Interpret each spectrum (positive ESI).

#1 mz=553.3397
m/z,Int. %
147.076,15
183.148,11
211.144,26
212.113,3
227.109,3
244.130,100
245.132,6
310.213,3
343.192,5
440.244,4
[M+H]+ of C26H44N6O7; a weak lead is CC(C)CC(N)C(=O)N1CCCC1C(=O)NC(C(=O)N1CCCC1C(=O)NC(CCC(N)=O)C(=O)O)C(C)C or something close to it. RT 2.2 min.
Peak assignments: 147.076 = C5H11N2O3+; 183.148 = C10H19N2O+; 211.144 = C11H19N2O2+
Chance of each structure for C26H44N6O7 [M+H]+: CC(C)CC(N)C(=O)N1CCCC1C(=O)NC(C(=O)N1CCCC1C(=O)NC(CCC(N)=O)C(=O)O)C(C)C (0.52); CCC(C)C(N)C(=O)N1CCCC1C(=O)NC(C(=O)N1CCCC1C(=O)NC(CCC(N)=O)C(=O)O)C(C)C (in silico) (0.07); other (0.41)

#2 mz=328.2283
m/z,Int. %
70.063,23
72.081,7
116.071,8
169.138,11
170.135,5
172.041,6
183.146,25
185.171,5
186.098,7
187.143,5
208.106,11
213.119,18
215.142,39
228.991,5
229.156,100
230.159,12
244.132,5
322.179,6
[M+H]+ of C16H29N3O4; a weak lead is Ile-Pro-Val, CCC(C)C(N)C(=O)N1CCCC1C(=O)NC(C(=O)O)C(C)C or something close to it. Likely class: Carboxylic acids and derivatives. RT 2.2 min.
Peak assignments: 72.081 = C4H10N+; 116.071 = C5H10NO2+; 172.041 = C10H6NO2+; 187.143 = C9H19N2O2+; 215.142 = C15H19O+; 229.156 = C11H21N2O3+ (loss of C5H9NO)
Chance of each structure for C16H29N3O4 [M+H]+: Diprotin B, CC(C)CC(NC(=O)C1CCCN1C(=O)C(N)C(C)C)C(=O)O (0.30); CCC(C)C(NC(=O)C1CCCN1C(=O)C(N)C(C)C)C(=O)O (0.30); Ile-Pro-Val, CCC(C)C(N)C(=O)N1CCCC1C(=O)NC(C(=O)O)C(C)C (0.06); other (0.34)

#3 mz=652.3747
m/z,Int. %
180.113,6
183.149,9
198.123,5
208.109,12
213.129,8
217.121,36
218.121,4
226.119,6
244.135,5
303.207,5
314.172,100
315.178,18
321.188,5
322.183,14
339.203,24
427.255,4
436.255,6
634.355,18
C30H50N7O9+; most likely C30H49N7O9 as [M+H]+. No structure assigned. A better scan would help confirm this. RT 2.2 min.
Peak assignments: 180.113 = C9H14N3O+; 183.149 = C10H19N2O+; 198.123 = C9H16N3O2+; 208.109 = C10H14N3O2+; 226.119 = C10H16N3O3+; 634.355 = C30H48N7O8+ (loss of H2O)
Chance of each structure for C30H49N7O9 [M+H]+: CC(C)CC(NC(=O)C1CCCN1C(=O)C(N)CCC(N)=O)C(=O)N1CCCC1C(=O)N1CCCC1C(=O)NC(C(=O)O)C(C)O (in silico) (0.11); other (0.89)

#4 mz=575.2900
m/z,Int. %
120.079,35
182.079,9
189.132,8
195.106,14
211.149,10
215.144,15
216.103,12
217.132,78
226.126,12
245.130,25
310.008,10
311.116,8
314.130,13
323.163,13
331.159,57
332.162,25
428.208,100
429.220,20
[M+H]+ of C27H38N6O8; a weak lead is NC(=O)CCC(NC(=O)C1CCCN1C(=O)C1CCCN1C(=O)C(N)Cc1ccccc1)C(=O)NC(CO)C(=O)O or something close to it. A better scan would help confirm this. RT 2.2 min.
Peak assignments: 215.144 = C15H19O+; 216.103 = C13H14NO2+; 217.132 = C13H17N2O+; 226.126 = C8H20NO6+
Chance of each structure for C27H38N6O8 [M+H]+: NC(=O)CCC(NC(=O)C1CCCN1C(=O)C1CCCN1C(=O)C(N)Cc1ccccc1)C(=O)NC(CO)C(=O)O (0.55); other (0.45)

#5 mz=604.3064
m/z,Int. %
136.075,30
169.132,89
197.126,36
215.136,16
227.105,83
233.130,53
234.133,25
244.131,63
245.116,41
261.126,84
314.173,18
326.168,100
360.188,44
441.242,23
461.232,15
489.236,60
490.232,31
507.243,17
C29H42N5O9+; most likely C29H41N5O9 as [M+H]+. No structure assigned. A better scan would help confirm this. RT 2.3 min.
Peak assignments: 136.075 = C8H10NO+; 169.132 = C9H17N2O+; 461.232 = C24H33N2O7+; 489.236 = C24H33N4O7+; 507.243 = C24H35N4O8+ (loss of C5H7NO)
Chance of each structure for C29H41N5O9 [M+H]+: beta-casochemotide-1, CC(C)C(NC(=O)C1CCCN1C(=O)C(N)Cc1ccc(O)cc1)C(=O)NC(CCC(=O)O)C(=O)N1CCCC1C(=O)O (0.43); other (0.57)

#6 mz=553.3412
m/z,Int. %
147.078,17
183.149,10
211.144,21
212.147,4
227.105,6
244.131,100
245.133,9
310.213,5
[M+H]+ of C26H44N6O7; a weak lead is CC(C)CC(N)C(=O)N1CCCC1C(=O)NC(C(=O)N1CCCC1C(=O)NC(CCC(N)=O)C(=O)O)C(C)C or something close to it. RT 2.2 min.
Peak assignments: 147.078 = C5H11N2O3+; 183.149 = C10H19N2O+; 211.144 = C11H19N2O2+
Chance of each structure for C26H44N6O7 [M+H]+: CC(C)CC(N)C(=O)N1CCCC1C(=O)NC(C(=O)N1CCCC1C(=O)NC(CCC(N)=O)C(=O)O)C(C)C (0.54); CCC(C)C(N)C(=O)N1CCCC1C(=O)NC(C(=O)N1CCCC1C(=O)NC(CCC(N)=O)C(=O)O)C(C)C (in silico) (0.07); other (0.39)

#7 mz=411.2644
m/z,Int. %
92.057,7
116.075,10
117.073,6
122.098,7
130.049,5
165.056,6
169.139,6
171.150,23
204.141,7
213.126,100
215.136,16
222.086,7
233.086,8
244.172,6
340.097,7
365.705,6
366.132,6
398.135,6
[M+H]+ of C20H34N4O5; a weak lead is CC(C)C(N)C(=O)NC(C(=O)N1CCCC1C(=O)N1CCCC1C(=O)O)C(C)C or something close to it. Likely class: Polypeptides. A better scan would help confirm this. RT 2.2 min.
Peak assignments: 122.098 = C8H12N+; 165.056 = C9H9O3+; 171.150 = C9H19N2O+; 213.126 = C15H17O+; 222.086 = C10H12N3O3+; 233.086 = C7H13N4O5+; 244.172 = C16H22NO+
Chance of each structure for C20H34N4O5 [M+H]+: CC(C)C(N)C(=O)NC(C(=O)N1CCCC1C(=O)N1CCCC1C(=O)O)C(C)C (0.63); other (0.37)

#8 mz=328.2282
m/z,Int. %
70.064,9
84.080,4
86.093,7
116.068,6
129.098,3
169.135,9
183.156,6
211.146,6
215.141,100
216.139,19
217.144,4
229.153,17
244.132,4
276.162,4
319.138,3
Best ion formula, uncertain: C21H30NO2+. This spectrum alone may not be enough to confirm it. RT 2.3 min.
Peak assignments: 70.064 = C4H8N+; 211.146 = C16H19+; 215.141 = C15H19O+; 216.139 = C14H18NO+
Chance of each structure for C21H29NO2 [M+H]+: 1-hydroxy-3-methyl-2-[(E)-undec-2-enyl]quinolin-4-one, CCCCCCCCC=CCc1c(C)c(=O)c2ccccc2n1O (0.06); CCCCCCC=CCCCCc1cc(O)c2ccccc2[n+]1[O-] (in silico) (0.06); other (0.88)

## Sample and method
Source: Pseudomonas aeruginosa
Acquired on: microTOF LC
Study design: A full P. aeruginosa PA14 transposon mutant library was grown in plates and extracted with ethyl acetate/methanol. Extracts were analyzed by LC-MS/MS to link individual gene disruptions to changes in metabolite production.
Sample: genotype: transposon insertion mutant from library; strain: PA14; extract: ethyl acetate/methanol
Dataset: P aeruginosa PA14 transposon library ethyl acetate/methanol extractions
Tags: proteomics
